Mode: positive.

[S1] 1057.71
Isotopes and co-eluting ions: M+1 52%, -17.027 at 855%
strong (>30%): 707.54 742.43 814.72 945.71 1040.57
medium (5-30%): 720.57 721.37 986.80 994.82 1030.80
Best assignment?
Tentative composition C48H93N14O12+. Another ion of the same compound would help confirm this. Eluted at 92.7 min. Collision energy 35.

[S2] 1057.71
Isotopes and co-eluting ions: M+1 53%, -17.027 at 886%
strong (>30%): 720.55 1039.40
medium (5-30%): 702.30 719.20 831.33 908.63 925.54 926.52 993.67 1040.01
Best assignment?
Tentative composition C48H93N14O12+. Another ion of the same compound would help confirm this. Eluted at 92.7 min. Collision energy 35.

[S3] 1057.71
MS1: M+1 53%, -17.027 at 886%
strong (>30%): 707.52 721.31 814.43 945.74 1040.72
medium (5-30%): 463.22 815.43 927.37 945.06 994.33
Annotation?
Tentative composition C48H93N14O12+. Another ion of the same compound would help confirm this. Eluted at 92.7 min. Collision energy 35.

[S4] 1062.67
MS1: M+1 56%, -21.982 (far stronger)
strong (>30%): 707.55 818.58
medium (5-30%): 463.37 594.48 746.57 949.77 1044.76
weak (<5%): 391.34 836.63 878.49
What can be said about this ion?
Tentative composition C48H89N13NaO12+. Another ion of the same compound would help confirm this. Eluted at 92.7 min. Collision energy 35.

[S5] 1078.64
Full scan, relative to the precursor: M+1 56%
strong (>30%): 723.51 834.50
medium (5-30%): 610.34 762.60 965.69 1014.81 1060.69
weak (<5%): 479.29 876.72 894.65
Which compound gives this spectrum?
Tentative composition C48H89KN13O12+. Another ion of the same compound would help confirm this. Eluted at 92.7 min. Collision energy 35.

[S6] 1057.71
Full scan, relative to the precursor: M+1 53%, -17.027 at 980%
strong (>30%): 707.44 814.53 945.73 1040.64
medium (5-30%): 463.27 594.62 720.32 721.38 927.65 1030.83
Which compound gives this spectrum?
Tentative composition C48H93N14O12+. Another ion of the same compound would help confirm this. Eluted at 92.7 min. Collision energy 35.

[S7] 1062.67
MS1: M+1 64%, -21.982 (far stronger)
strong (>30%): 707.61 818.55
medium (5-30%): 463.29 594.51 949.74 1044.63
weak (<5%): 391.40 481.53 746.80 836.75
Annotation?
Tentative composition C48H89N13NaO12+. Another ion of the same compound would help confirm this. Eluted at 92.7 min. Collision energy 35.

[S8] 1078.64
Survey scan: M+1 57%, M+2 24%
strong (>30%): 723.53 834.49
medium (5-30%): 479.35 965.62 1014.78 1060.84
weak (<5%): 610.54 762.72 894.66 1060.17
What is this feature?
Tentative composition C48H89KN13O12+. Another ion of the same compound would help confirm this. Eluted at 92.7 min. Collision energy 35.

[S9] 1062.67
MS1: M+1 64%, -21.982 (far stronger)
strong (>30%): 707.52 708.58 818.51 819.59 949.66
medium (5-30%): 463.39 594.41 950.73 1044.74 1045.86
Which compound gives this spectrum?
Tentative composition C48H89N13NaO12+. Another ion of the same compound would help confirm this. Eluted at 92.7 min. Collision energy 35.

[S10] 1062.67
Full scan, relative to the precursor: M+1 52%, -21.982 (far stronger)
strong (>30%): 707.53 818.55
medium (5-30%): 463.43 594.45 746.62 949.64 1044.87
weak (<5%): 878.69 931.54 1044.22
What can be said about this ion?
Tentative composition C48H89N13NaO12+. Another ion of the same compound would help confirm this. Eluted at 92.8 min. Collision energy 35.

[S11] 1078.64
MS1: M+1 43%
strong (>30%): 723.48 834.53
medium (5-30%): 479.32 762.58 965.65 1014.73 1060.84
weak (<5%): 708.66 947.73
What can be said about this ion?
Tentative composition C48H89KN13O12+. Another ion of the same compound would help confirm this. Eluted at 92.8 min. Collision energy 35.

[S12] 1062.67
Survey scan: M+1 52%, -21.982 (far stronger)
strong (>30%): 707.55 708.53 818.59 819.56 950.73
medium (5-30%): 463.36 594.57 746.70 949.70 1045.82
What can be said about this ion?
Tentative composition C48H89N13NaO12+. Another ion of the same compound would help confirm this. Eluted at 92.8 min. Collision energy 35.

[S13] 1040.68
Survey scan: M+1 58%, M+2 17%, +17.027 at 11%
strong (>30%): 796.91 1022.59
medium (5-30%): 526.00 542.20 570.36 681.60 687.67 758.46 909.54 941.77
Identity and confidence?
Tentative composition C48H90N13O12+. This scan alone may not settle the call. Eluted at 92.8 min. Collision energy 35.

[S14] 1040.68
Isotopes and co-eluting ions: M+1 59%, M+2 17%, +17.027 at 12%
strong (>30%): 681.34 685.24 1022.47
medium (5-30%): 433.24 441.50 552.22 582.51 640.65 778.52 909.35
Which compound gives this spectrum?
Tentative composition C48H90N13O12+. This scan alone may not settle the call. Eluted at 92.8 min. Collision energy 35.

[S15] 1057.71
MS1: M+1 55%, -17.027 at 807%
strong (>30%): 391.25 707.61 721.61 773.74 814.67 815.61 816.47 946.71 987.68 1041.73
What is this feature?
Tentative composition C48H93N14O12+. Another ion of the same compound would help confirm this. Eluted at 92.8 min. Collision energy 35.

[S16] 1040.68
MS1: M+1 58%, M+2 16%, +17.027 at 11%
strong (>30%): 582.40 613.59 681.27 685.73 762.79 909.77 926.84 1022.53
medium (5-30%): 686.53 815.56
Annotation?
Tentative composition C48H90N13O12+. This scan alone may not settle the call. Eluted at 92.9 min. Collision energy 35.

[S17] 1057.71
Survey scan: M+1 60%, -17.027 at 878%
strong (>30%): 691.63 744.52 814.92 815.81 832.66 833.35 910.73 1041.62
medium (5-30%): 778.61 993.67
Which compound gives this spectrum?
Tentative composition C48H93N14O12+. Another ion of the same compound would help confirm this. Eluted at 92.9 min. Collision energy 35.

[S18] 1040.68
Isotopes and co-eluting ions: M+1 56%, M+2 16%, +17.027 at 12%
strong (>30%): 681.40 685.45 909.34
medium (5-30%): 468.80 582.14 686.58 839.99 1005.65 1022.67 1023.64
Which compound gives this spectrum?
Tentative composition C48H90N13O12+. Eluted at 92.9 min. Collision energy 35.

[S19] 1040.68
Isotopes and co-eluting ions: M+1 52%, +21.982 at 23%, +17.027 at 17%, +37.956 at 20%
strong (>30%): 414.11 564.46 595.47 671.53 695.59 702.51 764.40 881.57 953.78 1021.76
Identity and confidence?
Tentative composition C48H90N13O12+. Eluted at 93.7 min. Collision energy 35.

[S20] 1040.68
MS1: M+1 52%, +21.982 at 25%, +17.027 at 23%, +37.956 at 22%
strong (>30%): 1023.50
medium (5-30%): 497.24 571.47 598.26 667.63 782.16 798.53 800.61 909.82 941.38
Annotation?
Tentative composition C48H90N13O12+. Eluted at 93.7 min. Collision energy 35.

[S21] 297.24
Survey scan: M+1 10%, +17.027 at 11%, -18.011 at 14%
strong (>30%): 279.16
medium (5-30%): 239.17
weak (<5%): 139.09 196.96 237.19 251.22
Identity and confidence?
The ion is C18H33O3+. This scan alone may not settle the call. Eluted at 94.6 min. Collision energy 35.

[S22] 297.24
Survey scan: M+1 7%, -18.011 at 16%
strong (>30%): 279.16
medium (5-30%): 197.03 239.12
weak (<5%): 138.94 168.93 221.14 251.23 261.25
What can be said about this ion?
The ion is C18H33O3+. This scan alone may not settle the call. Eluted at 94.6 min. Collision energy 35.

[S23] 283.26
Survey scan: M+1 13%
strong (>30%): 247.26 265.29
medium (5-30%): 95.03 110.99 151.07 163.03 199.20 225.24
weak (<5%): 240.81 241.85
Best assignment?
Tentative composition C18H35O2+. This scan alone may not settle the call. Eluted at 94.7 min. Collision energy 35.

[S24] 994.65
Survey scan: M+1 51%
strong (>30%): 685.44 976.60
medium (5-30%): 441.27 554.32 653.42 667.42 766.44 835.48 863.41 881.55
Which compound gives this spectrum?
Tentative composition C50H88N7O13+. This spectrum alone may not be enough to confirm it. Eluted at 95.8 min. Collision energy 35.

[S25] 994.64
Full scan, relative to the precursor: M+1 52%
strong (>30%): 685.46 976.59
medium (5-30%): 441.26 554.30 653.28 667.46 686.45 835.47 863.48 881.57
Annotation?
Tentative composition C50H88N7O13+. This spectrum alone may not be enough to confirm it. Eluted at 96.2 min. Collision energy 35.

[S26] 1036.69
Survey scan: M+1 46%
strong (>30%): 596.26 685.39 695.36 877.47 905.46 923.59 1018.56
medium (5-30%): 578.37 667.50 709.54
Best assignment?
Tentative composition C53H94N7O13+. Eluted at 98.3 min. Collision energy 35.

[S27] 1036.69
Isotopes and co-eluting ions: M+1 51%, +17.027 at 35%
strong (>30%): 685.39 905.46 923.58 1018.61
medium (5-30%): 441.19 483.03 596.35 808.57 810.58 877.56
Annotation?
Tentative composition C53H94N7O13+. Eluted at 100.2 min. Collision energy 35.

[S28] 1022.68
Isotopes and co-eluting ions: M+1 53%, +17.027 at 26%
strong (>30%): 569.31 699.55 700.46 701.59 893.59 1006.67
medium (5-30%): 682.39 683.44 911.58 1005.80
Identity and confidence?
Tentative composition C52H92N7O13+. Eluted at 100.2 min. Collision energy 35.
Possible structures for C52H91N7O13 [M+H]+ (probability): Surfactin B, CC(C)CCCCCCCCC1CC(=O)NC(CCC(=O)O)C(=O)NC(CC(C)C)C(=O)NC(CC(C)C)C(=O)NC(C(C)C)C(=O)NC(CC(=O)O)C(=O)NC(CC(C)C)C(=O)NC(CC(C)C)C(=O)O1: 0.18; Surfactin, CCCCCCCCCCCC1CC(=O)NC(CCC(=O)O)C(=O)NC(CC(C)C)C(=O)NC(CC(C)C)C(=O)NC(C(C)C)C(=O)NC(CC(=O)O)C(=O)NC(CC(C)C)C(=O)NC(CC(C)C)C(=O)O1: 0.04; none of these: 0.78

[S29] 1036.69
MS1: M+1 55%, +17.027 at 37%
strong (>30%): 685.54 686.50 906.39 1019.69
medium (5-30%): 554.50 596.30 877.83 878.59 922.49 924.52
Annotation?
Tentative composition C53H94N7O13+. Eluted at 100.2 min. Collision energy 35.

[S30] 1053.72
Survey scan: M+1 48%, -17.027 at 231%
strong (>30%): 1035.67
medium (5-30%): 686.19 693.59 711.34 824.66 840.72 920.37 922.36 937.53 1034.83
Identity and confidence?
Tentative composition C53H97N8O13+. Eluted at 100.3 min. Collision energy 35.

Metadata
Listed for the study as a whole: food metagenome, blank sample
MS platform: LTQ-FT (Thermo Fisher Scientific)
Run details: food: Natto; organism: food metagenome
Study: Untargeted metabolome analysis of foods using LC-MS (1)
